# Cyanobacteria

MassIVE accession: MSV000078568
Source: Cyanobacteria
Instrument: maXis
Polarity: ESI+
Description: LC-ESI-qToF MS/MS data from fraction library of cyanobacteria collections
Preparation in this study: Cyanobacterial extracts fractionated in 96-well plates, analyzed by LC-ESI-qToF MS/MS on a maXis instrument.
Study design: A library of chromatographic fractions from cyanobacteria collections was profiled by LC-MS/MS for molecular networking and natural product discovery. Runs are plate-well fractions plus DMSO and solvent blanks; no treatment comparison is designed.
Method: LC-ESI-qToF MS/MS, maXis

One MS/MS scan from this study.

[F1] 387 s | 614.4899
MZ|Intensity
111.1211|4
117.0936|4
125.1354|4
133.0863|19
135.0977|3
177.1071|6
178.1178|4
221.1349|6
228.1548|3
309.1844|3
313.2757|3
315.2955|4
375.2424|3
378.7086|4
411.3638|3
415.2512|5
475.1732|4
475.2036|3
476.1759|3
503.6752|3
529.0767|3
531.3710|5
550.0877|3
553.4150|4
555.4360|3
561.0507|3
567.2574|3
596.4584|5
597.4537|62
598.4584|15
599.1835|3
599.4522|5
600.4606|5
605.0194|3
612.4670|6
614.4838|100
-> Likely formula C31H64O10 ([M+NH4]+, ion C31H68NO10+). A better scan would help confirm this.
Peaks:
- 614.4838: C31H68NO10+ (precursor)
- 597.4537: C31H65O10+ (NH3 lost)
- 415.2512: C18H39O10+
- 313.2757: C19H37O3+
- 221.1349: C17H17+
- 133.0863: C6H13O3+
Possible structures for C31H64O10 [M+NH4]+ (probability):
- 0.26 CCCCCCCCCCCCCOCCOCCOCCOCCOCCOCCOCCOCCOCCO
- 0.05 CC(C)CCCCCCCCCCOCCOCCOCCOCCOCCOCCOCCOCCOCCO
- 0.04 CCCCCCCCCCC(C)COCCOCCOCCOCCOCCOCCOCCOCCOCCO
- 0.65 something else
